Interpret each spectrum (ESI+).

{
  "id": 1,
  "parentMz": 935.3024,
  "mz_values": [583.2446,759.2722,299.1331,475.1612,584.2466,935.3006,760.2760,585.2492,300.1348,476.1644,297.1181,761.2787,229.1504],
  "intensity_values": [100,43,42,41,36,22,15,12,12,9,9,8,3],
  "label": ["C21H43O18+","","C11H23O9+","","","precursor","","","","","C11H21O9+","",""]
}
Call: Best ion formula, uncertain: C40H55O25+. Retention time: 196 s.

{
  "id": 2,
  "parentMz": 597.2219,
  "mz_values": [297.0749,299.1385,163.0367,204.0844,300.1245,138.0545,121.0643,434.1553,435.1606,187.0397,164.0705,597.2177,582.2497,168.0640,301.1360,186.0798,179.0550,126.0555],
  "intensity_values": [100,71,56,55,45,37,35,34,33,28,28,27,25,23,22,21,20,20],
  "label": ["C17H13O5+","C17H19N2O3+","","","C20H16N2O+•","C7H8NO2+","C8H9O+","","","C11H7O3+","C9H10NO2+","precursor","","C8H10NO3+","C13H21N2O6+","","C6H11O6+","C6H8NO2+"]
}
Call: Best ion formula, uncertain: C34H33N2O8+. Retention time: 206 s.
Structure candidates for C34H32N2O8 [M+H]+, most likely first: O=C(C=Cc1cc(O)c2c(c1)C(C(=O)NCCc1ccc(O)cc1)C(c1ccc(O)c(O)c1)O2)NCCc1ccc(O)cc1 (0.05); Cannabisin B, O=C(NCCc1ccc(O)cc1)C1=Cc2cc(O)c(O)cc2C(c2ccc(O)c(O)c2)C1C(=O)NCCc1ccc(O)cc1 (0.05); O=C(C=C1c2cc(O)c(O)cc2C(c2ccc(O)c(O)c2)C1C(=O)NCCc1ccc(O)cc1)NCCc1ccc(O)cc1 (0.04); O=C(C=Cc1ccc2c(c1)OC(C(=O)NCCc1ccc(O)cc1)C(c1ccc(O)c(O)c1)O2)NCCc1ccc(O)cc1 (in silico) (0.03); none of these (0.83)

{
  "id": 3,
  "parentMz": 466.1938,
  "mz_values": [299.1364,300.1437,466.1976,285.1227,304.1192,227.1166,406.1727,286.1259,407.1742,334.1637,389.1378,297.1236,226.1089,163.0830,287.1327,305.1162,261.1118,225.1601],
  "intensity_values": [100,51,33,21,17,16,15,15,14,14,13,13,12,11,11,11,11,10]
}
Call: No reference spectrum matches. Formula candidates: C25H28N3O6+ (score 0.11, explains 92%). Mass differences fit C2H4O2 to 406.1727. Retention time: 209 s.

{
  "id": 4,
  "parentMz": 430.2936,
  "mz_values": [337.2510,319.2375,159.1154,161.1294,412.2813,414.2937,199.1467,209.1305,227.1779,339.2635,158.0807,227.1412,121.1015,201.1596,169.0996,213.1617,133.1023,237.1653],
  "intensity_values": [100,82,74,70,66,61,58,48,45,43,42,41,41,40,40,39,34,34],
  "label": ["C24H33O+ (C2H7NO3 lost)","","C12H15+","","C26H38NO3+ (H2O lost)","","C15H19+","C16H17+","C17H23+","","C7H12NO3+","C16H19O+","C9H13+","","C13H13+","C16H21+","",""]
}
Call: Likely glycocholic acid, CC(CCC(=O)NCC(=O)O)C1CCC2C3C(O)CC4CC(O)CCC4(C)C3CC(O)C12C or a close isomer (C26H43NO6, [M+H-2H2O]+). Class: Steroids and steroid derivatives. Retention time: 213 s.
Structure candidates for C26H43NO6 [M+H-2H2O]+, most likely first: glycohyocholic acid, CC(CCC(=O)NCC(=O)O)C1CCC2C3C(O)C(O)C4CC(O)CCC4(C)C3CCC12C (0.08); glycocholic acid, CC(CCC(=O)NCC(=O)O)C1CCC2C3C(O)CC4CC(O)CCC4(C)C3CC(O)C12C (0.04); none of these (0.88)

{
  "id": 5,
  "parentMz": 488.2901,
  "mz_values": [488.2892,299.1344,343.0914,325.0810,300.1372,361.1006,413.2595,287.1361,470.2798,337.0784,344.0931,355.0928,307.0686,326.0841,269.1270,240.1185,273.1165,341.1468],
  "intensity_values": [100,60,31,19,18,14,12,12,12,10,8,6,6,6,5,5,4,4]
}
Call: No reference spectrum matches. Formula: undetermined. Mass differences fit H2O to 470.2798, C2H5NO2 to 413.2595. Retention time: 217 s.

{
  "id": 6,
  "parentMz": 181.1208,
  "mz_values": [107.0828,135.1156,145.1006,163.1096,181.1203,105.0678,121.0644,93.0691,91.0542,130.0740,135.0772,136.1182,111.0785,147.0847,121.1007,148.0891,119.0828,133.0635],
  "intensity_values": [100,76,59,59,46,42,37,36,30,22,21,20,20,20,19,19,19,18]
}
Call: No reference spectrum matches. Formula: undetermined. Mass differences fit H2O to 163.1096, 2 H2O to 145.1006, CH2O2 to 135.1156, C2H4O2 to 121.1007. Small ions: 121.1007 C9H13+, 93.0691 C7H9+, 91.0542 C7H7+. Retention time: 219 s.

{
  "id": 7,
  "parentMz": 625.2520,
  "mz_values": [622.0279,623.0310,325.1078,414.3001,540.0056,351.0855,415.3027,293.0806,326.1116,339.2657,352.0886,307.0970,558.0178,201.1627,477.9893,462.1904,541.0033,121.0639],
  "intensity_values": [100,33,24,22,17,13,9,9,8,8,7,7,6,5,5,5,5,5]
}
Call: Ion formula C36H37N2O8+; adduct and structure open. Much of the strong signal is not assigned to this ion. Retention time: 224 s.

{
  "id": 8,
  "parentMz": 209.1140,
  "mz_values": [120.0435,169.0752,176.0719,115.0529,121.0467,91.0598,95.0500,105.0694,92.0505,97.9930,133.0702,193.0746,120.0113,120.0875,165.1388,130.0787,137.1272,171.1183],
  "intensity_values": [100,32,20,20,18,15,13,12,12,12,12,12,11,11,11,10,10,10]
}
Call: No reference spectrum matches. Formula: undetermined. Retention time: 230 s.

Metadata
Organism or sample type: Homo sapiens
Instrument: maXis
Preparation in this study: C18 reversed-phase LC-MS/MS, positive polarity, maXis instrument.
Material: stool
Clinical group: inflammatory bowel disease
Method: C18 LC-MS/MS, positive mode, maXis
Data set: IBD Biobank Stool Samples - C18-LC-MS/MS Positive Polarity
MassIVE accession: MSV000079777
